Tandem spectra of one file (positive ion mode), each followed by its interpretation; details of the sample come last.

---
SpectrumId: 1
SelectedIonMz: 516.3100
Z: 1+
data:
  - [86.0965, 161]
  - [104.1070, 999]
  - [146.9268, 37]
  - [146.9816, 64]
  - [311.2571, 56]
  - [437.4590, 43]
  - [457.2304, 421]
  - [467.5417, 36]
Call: Small ions: 104.1070 C5H14NO+, 86.0965 C5H12N+. Possible markers: 104.1070 (choline), 86.0965 (leucine or isoleucine immonium). tR 400 s.

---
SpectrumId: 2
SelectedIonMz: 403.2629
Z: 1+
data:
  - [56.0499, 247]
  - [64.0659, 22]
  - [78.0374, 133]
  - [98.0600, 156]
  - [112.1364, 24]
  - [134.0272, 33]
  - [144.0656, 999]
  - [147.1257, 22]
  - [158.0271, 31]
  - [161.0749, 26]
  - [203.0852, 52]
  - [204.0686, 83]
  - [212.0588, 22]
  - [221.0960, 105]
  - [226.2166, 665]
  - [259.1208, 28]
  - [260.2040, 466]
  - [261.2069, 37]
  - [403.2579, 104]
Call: Candidate ion formulas, none certain: C20H39N2O4S+ 0.59. The first would be C20H38N2O4S as [M+H]+. If C20H39N2O4S+: peaks explained: 260.2040 C14H30NOS+, 226.2166 C14H28NO+, 204.0686 C8H14NO3S+, 144.0656 C6H10NO3+, 98.0600 C5H8NO+, 78.0374 C2H8NS+, 56.0499 C3H6N+. tR 402 s.

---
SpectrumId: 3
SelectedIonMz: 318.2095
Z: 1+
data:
  - [55.0184, 103, "C3H3O+"]
  - [55.0547, 81, "C4H7+"]
  - [57.0703, 55, "C4H9+"]
  - [69.0701, 254, "C5H9+"]
  - [81.0700, 195, "C6H9+"]
  - [83.0857, 366, "C6H11+"]
  - [86.0602, 340, "C4H8NO+"]
  - [93.0699, 56, "C7H9+"]
  - [95.0854, 163, "C7H11+"]
  - [97.1010, 297, "C7H13+"]
  - [107.0853, 85, "C8H11+"]
  - [120.0480, 291, "C4H10NOS+"]
  - [120.0807, 76, "C8H10N+"]
  - [121.1016, 170, "C9H13+"]
  - [166.0862, 154, "C9H12NO2+"]
  - [181.1589, 999, "C12H21O+"]
  - [213.0800, 261]
  - [231.0901, 303]
  - [255.1277, 225]
  - [273.1393, 64]
  - [295.1591, 67]
  - [301.2181, 196]
Call: Tentative composition C16H32NO3S+. tR 403 s.

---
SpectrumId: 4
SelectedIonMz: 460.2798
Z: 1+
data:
  - [64.9778, 124]
  - [72.0810, 999, "C4H10N+"]
  - [86.0965, 539, "C5H12N+"]
  - [90.9766, 481]
  - [119.0856, 140, "C9H11+"]
  - [120.0809, 951, "C8H10N+"]
  - [158.9645, 128]
  - [164.9847, 120]
  - [171.1493, 397, "C9H19N2O+"]
  - [185.1649, 274, "C10H21N2O+"]
  - [188.9604, 267]
  - [199.1436, 145, "C10H19N2O2+"]
  - [213.1600, 276, "C11H21N2O2+"]
  - [219.1489, 226, "C13H19N2O+"]
  - [233.1639, 442, "C14H21N2O+"]
  - [240.0370, 286]
  - [247.1435, 315, "C14H19N2O2+"]
  - [261.1596, 547, "C15H21N2O2+"]
  - [282.9040, 110]
  - [331.1563, 115, "C22H21NO2+•"]
  - [391.1456, 229]
  - [417.2382, 134, "C23H33N2O5+"]
Call: Tentative composition C25H38N3O5+. tR 407 s.

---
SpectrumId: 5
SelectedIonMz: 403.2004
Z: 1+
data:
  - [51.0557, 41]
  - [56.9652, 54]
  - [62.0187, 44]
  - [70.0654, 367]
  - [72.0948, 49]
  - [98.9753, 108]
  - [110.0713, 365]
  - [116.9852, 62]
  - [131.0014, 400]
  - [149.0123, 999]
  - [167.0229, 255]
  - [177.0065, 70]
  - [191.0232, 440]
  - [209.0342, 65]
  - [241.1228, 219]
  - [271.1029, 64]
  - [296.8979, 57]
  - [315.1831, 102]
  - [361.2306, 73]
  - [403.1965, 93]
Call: Small ions: 110.0713 C5H8N3+, 70.0654 C4H8N+. Possible markers: 110.0713 (histidine immonium), 70.0654 (proline immonium). tR 409 s.

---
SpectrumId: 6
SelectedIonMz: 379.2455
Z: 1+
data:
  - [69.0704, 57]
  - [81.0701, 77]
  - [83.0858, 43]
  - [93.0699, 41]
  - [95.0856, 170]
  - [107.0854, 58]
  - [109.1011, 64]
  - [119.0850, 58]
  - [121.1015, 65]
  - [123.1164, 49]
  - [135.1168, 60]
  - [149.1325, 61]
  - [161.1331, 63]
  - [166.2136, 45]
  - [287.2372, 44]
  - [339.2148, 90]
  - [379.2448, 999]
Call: Candidate ion formulas, none certain: C26H35S+ 0.20; C20H36NaO5+ 0.17. Small ions: 161.1331 C12H17+, 149.1325 C11H17+, 135.1168 C10H15+, 123.1164 C9H15+, 121.1015 C9H13+, 119.0850 C9H11+, 109.1011 C8H13+, 107.0854 C8H11+, 95.0856 C7H11+, 93.0699 C7H9+, 83.0858 C6H11+, 81.0701 C6H9+, 69.0704 C5H9+. tR 422 s.

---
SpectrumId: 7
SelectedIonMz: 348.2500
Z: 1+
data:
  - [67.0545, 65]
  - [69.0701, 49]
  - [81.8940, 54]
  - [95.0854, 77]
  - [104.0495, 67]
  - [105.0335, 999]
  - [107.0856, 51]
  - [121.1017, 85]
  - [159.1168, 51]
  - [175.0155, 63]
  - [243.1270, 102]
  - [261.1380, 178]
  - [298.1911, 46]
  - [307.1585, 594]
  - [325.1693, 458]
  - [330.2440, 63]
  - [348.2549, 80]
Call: Small ions: 121.1017 C9H13+, 107.0856 C8H11+, 104.0495 C7H6N+, 95.0854 C7H11+, 67.0545 C5H7+. tR 429 s.

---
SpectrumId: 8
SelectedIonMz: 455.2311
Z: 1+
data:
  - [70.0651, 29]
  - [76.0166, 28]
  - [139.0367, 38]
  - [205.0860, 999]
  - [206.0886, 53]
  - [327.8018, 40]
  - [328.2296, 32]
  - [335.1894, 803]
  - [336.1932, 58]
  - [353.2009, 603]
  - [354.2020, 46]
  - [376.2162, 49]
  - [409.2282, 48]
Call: Candidate ion formulas, none certain: C21H35N4O5S+ 0.10. tR 432 s.

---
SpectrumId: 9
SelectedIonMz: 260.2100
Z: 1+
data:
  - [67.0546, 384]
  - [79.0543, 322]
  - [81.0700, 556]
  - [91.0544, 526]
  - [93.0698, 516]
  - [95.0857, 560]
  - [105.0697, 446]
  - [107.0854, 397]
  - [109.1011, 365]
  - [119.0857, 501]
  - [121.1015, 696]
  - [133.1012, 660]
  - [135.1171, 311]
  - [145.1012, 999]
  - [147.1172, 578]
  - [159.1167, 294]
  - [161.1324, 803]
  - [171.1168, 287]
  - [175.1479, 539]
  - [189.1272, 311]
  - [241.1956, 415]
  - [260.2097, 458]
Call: Small ions: 135.1171 C10H15+, 121.1015 C9H13+, 109.1011 C8H13+, 107.0854 C8H11+, 105.0697 C8H9+, 95.0857 C7H11+, 93.0698 C7H9+, 81.0700 C6H9+, 79.0543 C6H7+, 67.0546 C5H7+. tR 443 s.

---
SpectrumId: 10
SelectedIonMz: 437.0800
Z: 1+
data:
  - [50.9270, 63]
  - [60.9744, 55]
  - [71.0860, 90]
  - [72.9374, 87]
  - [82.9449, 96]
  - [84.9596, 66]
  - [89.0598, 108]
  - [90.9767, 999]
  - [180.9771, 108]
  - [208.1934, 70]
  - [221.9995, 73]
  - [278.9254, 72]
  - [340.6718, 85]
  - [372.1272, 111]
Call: Likely inorganic or metal-containing ion. tR 452 s.

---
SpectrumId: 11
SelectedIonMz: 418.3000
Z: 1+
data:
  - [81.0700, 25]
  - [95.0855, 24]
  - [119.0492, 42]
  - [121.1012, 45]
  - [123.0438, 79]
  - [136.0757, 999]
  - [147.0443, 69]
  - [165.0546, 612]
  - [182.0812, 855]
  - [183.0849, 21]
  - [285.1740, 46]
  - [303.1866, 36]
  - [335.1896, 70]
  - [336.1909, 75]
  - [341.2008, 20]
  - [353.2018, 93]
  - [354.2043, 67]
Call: Candidate ion formulas, none certain: C22H44NO4S+ 0.08. Small ions: 136.0757 C8H10NO+, 123.0438 C7H7O2+. Possible markers: 136.0757 (tyrosine immonium). tR 458 s.

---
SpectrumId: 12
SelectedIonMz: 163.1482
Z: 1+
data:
  - [67.0546, 84, "C5H7+"]
  - [69.0701, 80, "C5H9+"]
  - [79.0543, 168, "C6H7+"]
  - [81.0700, 292, "C6H9+"]
  - [82.0138, 93]
  - [83.0856, 64, "C6H11+"]
  - [93.0699, 420, "C7H9+"]
  - [95.0855, 227, "C7H11+"]
  - [100.0243, 560]
  - [105.0333, 137]
  - [107.0855, 501, "C8H11+"]
  - [113.9636, 97]
  - [118.0348, 202]
  - [121.1012, 480, "C9H13+"]
  - [121.9567, 78]
  - [122.0713, 130]
  - [123.0406, 60]
  - [135.1170, 119, "C10H15+"]
  - [140.9723, 92]
  - [140.9846, 71]
  - [147.0915, 34]
  - [163.1481, 999, "C12H19+ (precursor)"]
Call: Composition C12H19+; not identified further. tR 468 s.

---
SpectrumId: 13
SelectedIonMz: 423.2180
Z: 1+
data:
  - [144.0444, 52, "C9H6NO+"]
  - [169.0883, 30, "C12H11N+•"]
  - [183.0916, 191, "C12H11N2+"]
  - [187.0851, 22]
  - [239.1202, 29]
  - [241.1343, 15, "C15H17N2O+"]
  - [254.1286, 47, "C15H16N3O+"]
  - [274.1095, 29, "C18H14N2O+•"]
  - [288.1127, 248, "C18H14N3O+"]
  - [289.1191, 48]
  - [330.1603, 33, "C21H20N3O+"]
  - [331.1674, 256, "C21H21N3O+•"]
  - [332.1713, 29]
  - [340.2225, 54]
  - [353.1766, 38, "C23H21N4+"]
  - [359.2078, 31]
  - [364.1460, 31, "C24H18N3O+"]
  - [366.1599, 63, "C24H20N3O+"]
  - [380.1632, 15]
  - [381.1720, 46, "C24H21N4O+"]
  - [395.2227, 29, "C26H27N4+"]
  - [423.2183, 999, "C27H27N4O+ (precursor)"]
Call: C27H27N4O+; most likely C27H26N4O as [M+H]+. No structure assigned. tR 469 s.

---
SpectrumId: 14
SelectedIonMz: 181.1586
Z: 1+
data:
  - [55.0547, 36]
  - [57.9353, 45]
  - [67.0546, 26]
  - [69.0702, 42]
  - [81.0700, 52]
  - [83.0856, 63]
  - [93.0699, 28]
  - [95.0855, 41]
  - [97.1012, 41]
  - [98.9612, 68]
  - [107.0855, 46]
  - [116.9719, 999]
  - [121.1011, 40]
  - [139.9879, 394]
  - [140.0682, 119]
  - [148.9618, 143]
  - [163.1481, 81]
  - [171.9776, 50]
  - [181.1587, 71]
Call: Composition C12H21O+; not identified further. Some main peaks are unassigned, so the spectrum may be mixed. tR 472 s.

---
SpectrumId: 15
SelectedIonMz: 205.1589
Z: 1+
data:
  - [67.0544, 70, "C5H7+"]
  - [69.0701, 70, "C5H9+"]
  - [72.9373, 82]
  - [79.0544, 109, "C6H7+"]
  - [81.0701, 162, "C6H9+"]
  - [93.0698, 234, "C7H9+"]
  - [95.0855, 159, "C7H11+"]
  - [107.0855, 254, "C8H11+"]
  - [109.1011, 126, "C8H13+"]
  - [113.9637, 999]
  - [121.1011, 356, "C9H13+"]
  - [123.1167, 79, "C9H15+"]
  - [131.9742, 481]
  - [135.1166, 287, "C10H15+"]
  - [140.9848, 145]
  - [145.1011, 91, "C11H13+"]
  - [149.1324, 161, "C11H17+"]
  - [154.9899, 170]
  - [163.0981, 86]
  - [164.0004, 229]
  - [187.1481, 331, "C14H19+"]
  - [205.1590, 406, "C14H21O+ (precursor)"]
Call: Composition C14H21O+; not identified further. tR 489 s.
Possible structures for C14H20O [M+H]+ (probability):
- 12% 2-Benzylidene-1-heptanol, CCCCCC(=Cc1ccccc1)CO
- 88% other

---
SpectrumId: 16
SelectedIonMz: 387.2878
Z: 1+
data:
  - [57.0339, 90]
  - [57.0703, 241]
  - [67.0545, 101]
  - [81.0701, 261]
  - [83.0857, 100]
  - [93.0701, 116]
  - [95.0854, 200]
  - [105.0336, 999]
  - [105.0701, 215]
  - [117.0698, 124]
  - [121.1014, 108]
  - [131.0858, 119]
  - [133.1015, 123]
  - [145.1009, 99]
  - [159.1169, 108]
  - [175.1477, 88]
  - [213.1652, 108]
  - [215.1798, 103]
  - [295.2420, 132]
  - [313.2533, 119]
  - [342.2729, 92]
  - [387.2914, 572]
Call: Candidate ion formulas, none certain: C25H39O3+ 0.36. Small ions: 159.1169 C12H15+, 145.1009 C11H13+, 133.1015 C10H13+, 131.0858 C10H11+, 121.1014 C9H13+, 117.0698 C9H9+, 105.0701 C8H9+, 95.0854 C7H11+, 93.0701 C7H9+, 83.0857 C6H11+, 81.0701 C6H9+, 67.0545 C5H7+, 57.0703 C4H9+, 57.0339 C3H5O+. tR 492 s.

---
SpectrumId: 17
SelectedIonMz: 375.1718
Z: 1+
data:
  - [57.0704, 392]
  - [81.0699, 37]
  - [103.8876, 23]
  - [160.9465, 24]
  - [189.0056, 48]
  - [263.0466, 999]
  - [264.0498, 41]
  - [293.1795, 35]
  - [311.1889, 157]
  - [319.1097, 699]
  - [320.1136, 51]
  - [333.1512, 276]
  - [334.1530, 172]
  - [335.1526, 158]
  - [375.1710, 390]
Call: Mass differences fit C4H8 to 319.1097. Small ions: 57.0704 C4H9+. tR 495 s.

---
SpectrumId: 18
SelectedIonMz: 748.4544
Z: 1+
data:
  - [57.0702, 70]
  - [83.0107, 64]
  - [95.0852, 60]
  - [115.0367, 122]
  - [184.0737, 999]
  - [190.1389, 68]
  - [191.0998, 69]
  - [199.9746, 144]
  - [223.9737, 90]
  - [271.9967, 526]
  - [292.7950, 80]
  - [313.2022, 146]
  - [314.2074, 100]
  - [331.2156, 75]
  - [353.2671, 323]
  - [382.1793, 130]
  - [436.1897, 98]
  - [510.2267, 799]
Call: Candidate ion formulas, none certain: C36H72NNaO9PS+ 0.08. Small ions: 95.0852 C7H11+, 57.0702 C4H9+. tR 500 s.

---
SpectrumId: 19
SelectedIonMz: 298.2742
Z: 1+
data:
  - [55.0547, 43, "C4H7+"]
  - [57.0703, 415, "C4H9+"]
  - [67.0546, 43, "C5H7+"]
  - [69.0702, 84, "C5H9+"]
  - [71.0858, 313, "C5H11+"]
  - [81.0700, 102, "C6H9+"]
  - [83.0857, 114, "C6H11+"]
  - [85.1013, 164, "C6H13+"]
  - [88.0757, 80, "C4H10NO+"]
  - [89.0597, 74]
  - [95.0855, 157, "C7H11+"]
  - [97.1013, 66, "C7H13+"]
  - [102.0913, 45, "C5H12NO+"]
  - [103.0752, 69, "C5H11O2+"]
  - [109.1012, 83, "C8H13+"]
  - [123.1165, 47, "C9H15+"]
  - [137.1330, 28]
  - [233.8999, 42]
  - [239.2368, 44, "C16H31O+"]
  - [256.2632, 999, "C16H34NO+"]
  - [257.2463, 181]
  - [257.2671, 260]
Call: Tentative composition C18H36NO2+. tR 501 s.
Possible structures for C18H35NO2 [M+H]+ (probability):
- 17% N-acetylhexadecanamide, CCCCCCCCCCCCCCCC(=O)NC(C)=O
- 83% other

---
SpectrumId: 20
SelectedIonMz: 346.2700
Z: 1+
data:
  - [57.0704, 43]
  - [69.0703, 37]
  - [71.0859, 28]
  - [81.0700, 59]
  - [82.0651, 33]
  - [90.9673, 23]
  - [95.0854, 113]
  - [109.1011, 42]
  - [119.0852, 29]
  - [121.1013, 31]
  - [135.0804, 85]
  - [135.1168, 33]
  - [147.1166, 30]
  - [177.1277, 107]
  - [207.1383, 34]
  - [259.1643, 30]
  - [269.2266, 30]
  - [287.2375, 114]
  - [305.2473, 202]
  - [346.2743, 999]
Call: Small ions: 135.1168 C10H15+, 135.0804 C9H11O+, 121.1013 C9H13+, 119.0852 C9H11+, 109.1011 C8H13+, 95.0854 C7H11+, 82.0651 C5H8N+, 81.0700 C6H9+, 71.0859 C5H11+, 69.0703 C5H9+, 57.0704 C4H9+. tR 504 s.

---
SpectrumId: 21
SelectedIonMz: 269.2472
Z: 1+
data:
  - [57.0703, 347, "C4H9+"]
  - [69.0702, 526, "C5H9+"]
  - [71.0858, 282, "C5H11+"]
  - [81.0701, 288, "C6H9+"]
  - [83.0857, 353, "C6H11+"]
  - [93.0698, 201, "C7H9+"]
  - [95.0855, 493, "C7H11+"]
  - [97.1013, 266, "C7H13+"]
  - [107.0855, 485, "C8H11+"]
  - [109.1012, 428, "C8H13+"]
  - [121.1011, 401, "C9H13+"]
  - [123.1168, 277, "C9H15+"]
  - [135.1167, 266, "C10H15+"]
  - [145.1010, 363]
  - [147.1170, 167, "C11H15+"]
  - [149.1326, 309]
  - [157.1011, 275]
  - [159.1169, 638]
  - [161.1324, 400]
  - [175.1481, 242]
  - [199.1481, 704]
  - [213.1639, 999]
Call: Tentative composition C17H33O2+. Another ion of the same compound would help confirm this. tR 512 s.

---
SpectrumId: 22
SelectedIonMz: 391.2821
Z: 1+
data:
  - [57.0703, 73, "C4H9+"]
  - [71.0041, 12]
  - [71.0857, 24, "C5H11+"]
  - [85.1013, 22, "C6H13+"]
  - [89.0597, 61]
  - [95.0858, 18, "C7H11+"]
  - [111.0418, 21]
  - [149.0233, 88, "C8H5O3+"]
  - [241.2749, 17]
  - [251.0466, 126]
  - [303.2283, 81]
  - [313.7363, 16]
  - [391.2820, 999, "C24H39O4+ (precursor)"]
Call: C24H39O4+; most likely C24H38O4 as [M+H]+. No structure assigned. This scan alone may not settle the call. tR 516 s.

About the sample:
Source: Escherichia coli
Acquired on: Q Exactive
Preparation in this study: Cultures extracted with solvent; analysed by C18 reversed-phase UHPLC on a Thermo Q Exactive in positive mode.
Method: C18 RP-UHPLC positive, Q Exactive
Project: cheese cultures - Jan 2018
Tags: cheese, bacteria, fungi, untargeted
